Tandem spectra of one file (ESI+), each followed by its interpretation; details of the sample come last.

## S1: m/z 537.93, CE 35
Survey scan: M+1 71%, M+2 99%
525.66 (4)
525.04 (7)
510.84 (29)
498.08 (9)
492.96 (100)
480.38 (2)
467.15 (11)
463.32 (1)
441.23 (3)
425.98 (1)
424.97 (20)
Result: Likely inorganic or metal-containing ion. Estimated probability 0.65. Retention time: 587 s.

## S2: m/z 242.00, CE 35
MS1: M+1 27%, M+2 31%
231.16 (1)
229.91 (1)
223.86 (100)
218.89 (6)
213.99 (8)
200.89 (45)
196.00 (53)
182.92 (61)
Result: Likely inorganic or metal-containing ion. Estimated probability 0.80. Retention time: 603 s.

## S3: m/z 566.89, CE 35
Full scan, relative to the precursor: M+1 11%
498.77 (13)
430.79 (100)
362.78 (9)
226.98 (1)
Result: Likely inorganic or metal-containing ion. Estimated probability 0.65. Retention time: 637 s.

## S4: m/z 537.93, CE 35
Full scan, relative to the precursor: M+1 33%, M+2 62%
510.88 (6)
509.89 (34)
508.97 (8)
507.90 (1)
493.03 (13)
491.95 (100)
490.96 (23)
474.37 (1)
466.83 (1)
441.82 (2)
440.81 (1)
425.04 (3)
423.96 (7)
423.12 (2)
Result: Likely inorganic or metal-containing ion. Estimated probability 0.65. Retention time: 583 s.

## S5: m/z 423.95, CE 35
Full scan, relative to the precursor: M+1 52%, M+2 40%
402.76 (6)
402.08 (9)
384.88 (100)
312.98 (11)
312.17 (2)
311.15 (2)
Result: Likely inorganic or metal-containing ion. Estimated probability 0.65. Retention time: 587 s.

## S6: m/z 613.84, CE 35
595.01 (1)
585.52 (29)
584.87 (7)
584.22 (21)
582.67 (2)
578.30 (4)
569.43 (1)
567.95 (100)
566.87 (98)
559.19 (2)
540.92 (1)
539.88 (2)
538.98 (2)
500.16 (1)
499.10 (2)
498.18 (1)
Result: Likely inorganic or metal-containing ion. Estimated probability 0.65. The spectrum may be mixed. Retention time: 589 s.

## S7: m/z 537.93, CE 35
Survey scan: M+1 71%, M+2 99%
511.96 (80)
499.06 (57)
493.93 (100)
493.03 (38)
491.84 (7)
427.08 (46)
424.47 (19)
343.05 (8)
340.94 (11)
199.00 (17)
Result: Likely inorganic or metal-containing ion. A better scan would help confirm this. Estimated probability 0.78. Retention time: 587 s.

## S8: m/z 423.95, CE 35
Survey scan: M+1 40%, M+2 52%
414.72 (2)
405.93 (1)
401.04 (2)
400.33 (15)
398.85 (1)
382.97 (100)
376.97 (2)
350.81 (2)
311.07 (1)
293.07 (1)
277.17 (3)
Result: Likely inorganic or metal-containing ion. Estimated probability 0.65. Retention time: 606 s.

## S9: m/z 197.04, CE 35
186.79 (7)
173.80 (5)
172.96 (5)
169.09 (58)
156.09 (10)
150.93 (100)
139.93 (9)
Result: Likely inorganic or metal-containing ion. Estimated probability 0.65. Retention time: 599 s.

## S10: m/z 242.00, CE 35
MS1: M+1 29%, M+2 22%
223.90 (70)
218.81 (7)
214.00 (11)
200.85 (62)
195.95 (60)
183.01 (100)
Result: Likely inorganic or metal-containing ion. Estimated probability 0.65. Retention time: 579 s.

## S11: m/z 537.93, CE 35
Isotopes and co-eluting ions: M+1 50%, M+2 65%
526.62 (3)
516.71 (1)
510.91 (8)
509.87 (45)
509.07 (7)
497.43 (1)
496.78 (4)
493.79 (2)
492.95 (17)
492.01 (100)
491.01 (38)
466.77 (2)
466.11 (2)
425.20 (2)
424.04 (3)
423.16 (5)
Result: Likely inorganic or metal-containing ion. A better scan would help confirm this. Estimated probability 0.78. Retention time: 585 s.

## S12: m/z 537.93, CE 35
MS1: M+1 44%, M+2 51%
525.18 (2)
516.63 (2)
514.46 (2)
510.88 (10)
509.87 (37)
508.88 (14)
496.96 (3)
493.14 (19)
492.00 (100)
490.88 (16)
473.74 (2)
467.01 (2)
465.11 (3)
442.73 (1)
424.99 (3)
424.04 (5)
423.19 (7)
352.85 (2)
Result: Likely inorganic or metal-containing ion. A better scan would help confirm this. Estimated probability 0.78. Retention time: 582 s.

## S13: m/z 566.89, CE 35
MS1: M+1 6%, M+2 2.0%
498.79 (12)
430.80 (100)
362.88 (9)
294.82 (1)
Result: Likely inorganic or metal-containing ion. Estimated probability 0.65. Retention time: 660 s.

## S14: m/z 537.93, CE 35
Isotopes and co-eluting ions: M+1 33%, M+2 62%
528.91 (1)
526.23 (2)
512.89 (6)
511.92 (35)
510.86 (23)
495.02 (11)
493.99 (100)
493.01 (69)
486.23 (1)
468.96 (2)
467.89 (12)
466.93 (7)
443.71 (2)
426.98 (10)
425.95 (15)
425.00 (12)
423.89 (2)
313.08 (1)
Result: Likely inorganic or metal-containing ion. A better scan would help confirm this. Estimated probability 0.78. Retention time: 584 s.

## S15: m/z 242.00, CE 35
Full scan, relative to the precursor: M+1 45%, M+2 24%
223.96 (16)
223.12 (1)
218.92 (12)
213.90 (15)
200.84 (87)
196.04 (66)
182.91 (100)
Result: Likely inorganic or metal-containing ion. Estimated probability 0.65. Retention time: 582 s.

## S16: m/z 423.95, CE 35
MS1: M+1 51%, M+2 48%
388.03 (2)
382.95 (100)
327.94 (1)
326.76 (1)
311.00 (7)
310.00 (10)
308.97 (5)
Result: Likely inorganic or metal-containing ion. Estimated probability 0.65. Retention time: 580 s.

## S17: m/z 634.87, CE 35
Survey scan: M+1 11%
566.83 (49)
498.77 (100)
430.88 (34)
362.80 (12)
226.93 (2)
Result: Likely inorganic or metal-containing ion. Estimated probability 0.65. Retention time: 635 s.

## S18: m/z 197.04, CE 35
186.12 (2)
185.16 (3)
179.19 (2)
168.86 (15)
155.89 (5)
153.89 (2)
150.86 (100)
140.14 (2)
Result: Likely inorganic or metal-containing ion. Estimated probability 0.65. Retention time: 576 s.

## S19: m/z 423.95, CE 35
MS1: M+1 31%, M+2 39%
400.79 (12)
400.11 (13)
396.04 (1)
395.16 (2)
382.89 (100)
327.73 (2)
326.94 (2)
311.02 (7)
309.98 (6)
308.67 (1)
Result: Likely inorganic or metal-containing ion. Estimated probability 0.65. Retention time: 581 s.

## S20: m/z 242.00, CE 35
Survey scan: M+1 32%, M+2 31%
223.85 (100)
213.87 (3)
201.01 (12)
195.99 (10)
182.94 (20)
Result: Likely inorganic or metal-containing ion. Estimated probability 0.65. Retention time: 607 s.

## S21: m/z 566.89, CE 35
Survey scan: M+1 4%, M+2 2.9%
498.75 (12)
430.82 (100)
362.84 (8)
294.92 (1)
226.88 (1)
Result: Likely inorganic or metal-containing ion. Estimated probability 0.80. Retention time: 635 s.

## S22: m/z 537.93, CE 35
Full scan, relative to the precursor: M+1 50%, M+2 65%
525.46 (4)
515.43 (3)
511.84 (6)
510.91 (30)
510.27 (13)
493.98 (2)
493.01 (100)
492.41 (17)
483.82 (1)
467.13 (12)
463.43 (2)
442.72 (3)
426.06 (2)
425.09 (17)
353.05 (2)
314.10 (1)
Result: Likely inorganic or metal-containing ion. A better scan would help confirm this. Estimated probability 0.78. Retention time: 586 s.

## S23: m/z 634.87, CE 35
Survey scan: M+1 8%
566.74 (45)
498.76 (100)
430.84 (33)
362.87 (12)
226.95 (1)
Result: Likely inorganic or metal-containing ion. Estimated probability 0.65. Retention time: 634 s.

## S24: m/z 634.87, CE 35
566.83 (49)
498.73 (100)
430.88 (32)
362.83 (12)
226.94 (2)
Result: Likely inorganic or metal-containing ion. Estimated probability 0.65. Retention time: 658 s.

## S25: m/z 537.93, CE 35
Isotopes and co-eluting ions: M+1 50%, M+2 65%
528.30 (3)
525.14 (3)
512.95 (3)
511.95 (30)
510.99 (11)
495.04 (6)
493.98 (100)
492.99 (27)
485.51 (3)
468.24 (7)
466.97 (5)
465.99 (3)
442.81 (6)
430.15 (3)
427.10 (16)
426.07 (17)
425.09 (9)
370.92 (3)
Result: Likely inorganic or metal-containing ion. A better scan would help confirm this. Estimated probability 0.78. Retention time: 585 s.

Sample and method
Listed for the study as a whole: food metagenome, blank sample
MS platform: LTQ-FT (Thermo Fisher Scientific)
Run details: organism: food metagenome; food: Bread
Title: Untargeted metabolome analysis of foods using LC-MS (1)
